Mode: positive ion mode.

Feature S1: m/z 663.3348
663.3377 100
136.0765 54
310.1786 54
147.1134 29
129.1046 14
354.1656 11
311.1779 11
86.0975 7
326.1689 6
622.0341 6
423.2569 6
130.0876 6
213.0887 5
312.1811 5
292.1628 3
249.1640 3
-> Low-mass fragments fit 147.1134 C6H15N2O2+, 136.0765 C8H10NO+. It comes off at 187 s.

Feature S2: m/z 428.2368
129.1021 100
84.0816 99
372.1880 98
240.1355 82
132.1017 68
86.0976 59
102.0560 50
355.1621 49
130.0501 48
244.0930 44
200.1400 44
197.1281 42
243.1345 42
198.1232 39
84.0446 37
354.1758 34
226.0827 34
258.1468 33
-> Low-mass fragments fit 130.0501 C5H8NO3+, 102.0560 C4H8NO2+, 84.0816 C5H10N+, 84.0446 C4H6NO+. It comes off at 189 s.

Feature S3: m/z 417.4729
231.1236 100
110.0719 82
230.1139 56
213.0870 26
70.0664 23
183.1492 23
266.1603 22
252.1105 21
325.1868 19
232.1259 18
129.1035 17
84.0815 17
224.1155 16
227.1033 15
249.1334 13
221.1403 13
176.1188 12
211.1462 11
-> Low-mass fragments fit 84.0815 C5H10N+. It comes off at 192 s.

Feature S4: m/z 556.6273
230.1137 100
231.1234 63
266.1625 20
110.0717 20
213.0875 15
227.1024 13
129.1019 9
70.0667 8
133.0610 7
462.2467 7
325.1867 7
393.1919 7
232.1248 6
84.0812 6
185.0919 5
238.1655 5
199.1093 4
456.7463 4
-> Low-mass fragments fit 110.0717 C5H8N3+, 84.0812 C5H10N+. It comes off at 195 s.

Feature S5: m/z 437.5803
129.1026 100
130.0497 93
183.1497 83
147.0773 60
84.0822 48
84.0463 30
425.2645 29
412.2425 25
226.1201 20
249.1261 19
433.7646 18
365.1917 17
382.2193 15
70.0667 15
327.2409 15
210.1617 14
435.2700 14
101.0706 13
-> Low-mass fragments fit 130.0497 C5H8NO3+, 129.1026 C6H13N2O+, 101.0706 C4H9N2O+. It comes off at 196 s.

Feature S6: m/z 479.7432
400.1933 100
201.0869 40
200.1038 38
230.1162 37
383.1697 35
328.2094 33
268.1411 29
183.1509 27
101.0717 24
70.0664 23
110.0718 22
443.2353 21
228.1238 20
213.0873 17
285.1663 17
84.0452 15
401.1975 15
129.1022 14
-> Low-mass fragments fit 101.0717 C4H9N2O+, 84.0452 C4H6NO+. It comes off at 197 s.

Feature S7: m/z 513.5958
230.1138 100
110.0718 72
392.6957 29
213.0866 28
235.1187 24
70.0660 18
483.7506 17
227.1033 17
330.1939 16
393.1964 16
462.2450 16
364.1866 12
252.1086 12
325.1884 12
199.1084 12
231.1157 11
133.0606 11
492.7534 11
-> Low-mass fragments fit 70.0660 C4H8N+. It comes off at 198 s.

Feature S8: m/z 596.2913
230.1138 100 C9H16N3O4+
252.1093 27
213.0873 17 C9H13N2O4+
380.1693 14
437.1895 11
231.1157 10
550.2705 9
235.0838 7
133.0614 7 C4H9N2O3+
363.1432 5
253.1129 5
227.1042 5
224.1140 5
420.1605 5
522.2803 4
70.0666 4
381.1695 4
110.0720 4
-> Tentative composition C25H43N5NaO10+. This ion alone may not settle the call. It comes off at 198 s.

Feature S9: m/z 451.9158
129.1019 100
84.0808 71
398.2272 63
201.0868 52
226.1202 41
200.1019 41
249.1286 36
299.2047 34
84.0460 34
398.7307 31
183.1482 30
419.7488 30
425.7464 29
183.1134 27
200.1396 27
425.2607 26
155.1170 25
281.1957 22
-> Low-mass fragments fit 84.0808 C5H10N+. It comes off at 198 s.

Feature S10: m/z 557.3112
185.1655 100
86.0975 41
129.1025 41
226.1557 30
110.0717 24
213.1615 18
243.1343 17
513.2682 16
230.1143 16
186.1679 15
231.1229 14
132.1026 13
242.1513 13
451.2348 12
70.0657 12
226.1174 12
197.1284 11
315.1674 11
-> Low-mass fragments fit 132.1026 C6H14NO2+, 129.1025 C6H13N2O+, 110.0717 C5H8N3+, 70.0657 C4H8N+. It comes off at 202 s.

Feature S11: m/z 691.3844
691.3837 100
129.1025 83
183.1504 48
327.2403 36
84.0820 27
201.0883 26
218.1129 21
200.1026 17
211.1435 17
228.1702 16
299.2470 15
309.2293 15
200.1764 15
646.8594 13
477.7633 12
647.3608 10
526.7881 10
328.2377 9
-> Low-mass fragments fit 129.1025 C6H13N2O+. It comes off at 203 s.

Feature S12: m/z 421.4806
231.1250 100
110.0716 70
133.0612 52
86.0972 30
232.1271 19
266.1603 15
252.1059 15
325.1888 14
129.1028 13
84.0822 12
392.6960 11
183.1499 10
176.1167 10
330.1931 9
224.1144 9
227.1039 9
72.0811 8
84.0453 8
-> Low-mass fragments fit 129.1028 C6H13N2O+, 110.0716 C5H8N3+, 86.0972 C5H12N+, 84.0453 C4H6NO+, 72.0811 C4H10N+. It comes off at 204 s.

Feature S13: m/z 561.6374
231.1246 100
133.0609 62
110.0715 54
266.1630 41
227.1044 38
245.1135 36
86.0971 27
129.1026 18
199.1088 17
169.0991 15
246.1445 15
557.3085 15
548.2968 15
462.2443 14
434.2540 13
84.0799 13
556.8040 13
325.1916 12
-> Low-mass fragments fit 129.1026 C6H13N2O+, 110.0715 C5H8N3+, 86.0971 C5H12N+. It comes off at 205 s.

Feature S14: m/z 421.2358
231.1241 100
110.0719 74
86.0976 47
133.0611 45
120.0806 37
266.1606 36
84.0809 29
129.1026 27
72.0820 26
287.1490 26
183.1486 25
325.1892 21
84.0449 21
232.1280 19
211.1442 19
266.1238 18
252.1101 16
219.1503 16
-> Low-mass fragments fit 129.1026 C6H13N2O+, 120.0806 C8H10N+, 84.0809 C5H10N+, 84.0449 C4H6NO+. It comes off at 205 s.

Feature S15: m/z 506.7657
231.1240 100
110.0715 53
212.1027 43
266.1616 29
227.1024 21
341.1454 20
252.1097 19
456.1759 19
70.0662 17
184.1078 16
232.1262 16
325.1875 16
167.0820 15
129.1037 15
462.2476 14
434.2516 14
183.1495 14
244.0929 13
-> Low-mass fragments fit 167.0820 C8H11N2O2+, 110.0715 C5H8N3+. It comes off at 211 s.

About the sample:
Source given for the study: food metagenome
Acquired on: maXis
Study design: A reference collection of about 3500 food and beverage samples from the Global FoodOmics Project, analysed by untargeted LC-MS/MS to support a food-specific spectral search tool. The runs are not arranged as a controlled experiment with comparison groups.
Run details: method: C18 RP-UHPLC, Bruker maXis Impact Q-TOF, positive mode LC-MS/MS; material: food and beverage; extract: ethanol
Data set: Global Foodomics dataset 3500
Keywords: food
